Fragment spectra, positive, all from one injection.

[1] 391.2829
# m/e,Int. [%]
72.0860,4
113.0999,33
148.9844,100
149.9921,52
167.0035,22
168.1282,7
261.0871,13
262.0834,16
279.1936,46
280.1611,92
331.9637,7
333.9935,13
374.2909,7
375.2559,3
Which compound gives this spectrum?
Ion C24H39O4+, likely [M+H]+ of C24H38O4; structure open. Much of the strong signal is not assigned to this ion. RT = 1867 s

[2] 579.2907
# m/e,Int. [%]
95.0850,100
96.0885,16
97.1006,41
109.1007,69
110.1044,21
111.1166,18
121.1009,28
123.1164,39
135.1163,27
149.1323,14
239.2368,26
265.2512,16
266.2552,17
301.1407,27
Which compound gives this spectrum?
Best ion formula, uncertain: C32H44NaO8+. Another ion of the same compound would help confirm this. RT = 1868 s.
Fragment ions: 301.1407 C16H22NaO4+ | 265.2512 C18H33O+ | 239.2368 C16H31O+ | 149.1323 C11H17+ | 135.1163 C10H15+ | 123.1164 C9H15+ | 121.1009 C9H13+ | 111.1166 C8H15+ | 109.1007 C8H13+ | 97.1006 C7H13+ | 95.0850 C7H11+

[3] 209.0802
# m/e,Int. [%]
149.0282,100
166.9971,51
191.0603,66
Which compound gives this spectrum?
Best ion formula, uncertain: C11H13O4+. This scan alone may not settle the call. Much of the strong signal is not assigned to this ion. RT = 1874 s

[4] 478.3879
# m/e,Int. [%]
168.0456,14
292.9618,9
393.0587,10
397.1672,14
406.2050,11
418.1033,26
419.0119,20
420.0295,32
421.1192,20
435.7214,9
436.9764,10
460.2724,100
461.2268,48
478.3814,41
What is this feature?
Best ion formula, uncertain: C29H52NO4+. This scan alone may not settle the call. Much of the strong signal is not assigned to this ion. RT = 1875 s

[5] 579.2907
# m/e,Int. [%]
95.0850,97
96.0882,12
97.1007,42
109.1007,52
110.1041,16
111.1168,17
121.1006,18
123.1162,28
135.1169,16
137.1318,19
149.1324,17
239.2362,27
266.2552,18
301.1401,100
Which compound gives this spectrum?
Best ion formula, uncertain: C32H44NaO8+. Another ion of the same compound would help confirm this. RT = 1889 s.
Fragment ions: 301.1401 C16H22NaO4+ | 239.2362 C16H31O+ | 149.1324 C11H17+ | 137.1318 C10H17+ | 135.1169 C10H15+ | 123.1162 C9H15+ | 121.1006 C9H13+ | 111.1168 C8H15+ | 109.1007 C8H13+ | 97.1007 C7H13+ | 95.0850 C7H11+

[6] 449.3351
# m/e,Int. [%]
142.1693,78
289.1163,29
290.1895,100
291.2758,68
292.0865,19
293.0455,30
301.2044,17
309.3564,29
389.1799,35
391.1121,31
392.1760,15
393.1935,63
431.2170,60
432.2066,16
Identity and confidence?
Best ion formula, uncertain: C26H45N2O4+. This scan alone may not settle the call. RT = 1892 s

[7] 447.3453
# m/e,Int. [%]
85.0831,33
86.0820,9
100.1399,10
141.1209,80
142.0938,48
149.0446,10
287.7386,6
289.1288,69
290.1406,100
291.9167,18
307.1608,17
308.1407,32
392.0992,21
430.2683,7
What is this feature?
Best ion formula, uncertain: C28H47O4+. This scan alone may not settle the call. Much of the strong signal is not assigned to this ion. RT = 1892 s

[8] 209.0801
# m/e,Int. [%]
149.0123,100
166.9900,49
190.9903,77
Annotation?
Best ion formula, uncertain: C11H13O4+. This scan alone may not settle the call. Much of the strong signal is not assigned to this ion. RT = 1894 s

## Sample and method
Organism: Homo sapiens
Mass spectrometer: LTQ Velos ETD
Sample: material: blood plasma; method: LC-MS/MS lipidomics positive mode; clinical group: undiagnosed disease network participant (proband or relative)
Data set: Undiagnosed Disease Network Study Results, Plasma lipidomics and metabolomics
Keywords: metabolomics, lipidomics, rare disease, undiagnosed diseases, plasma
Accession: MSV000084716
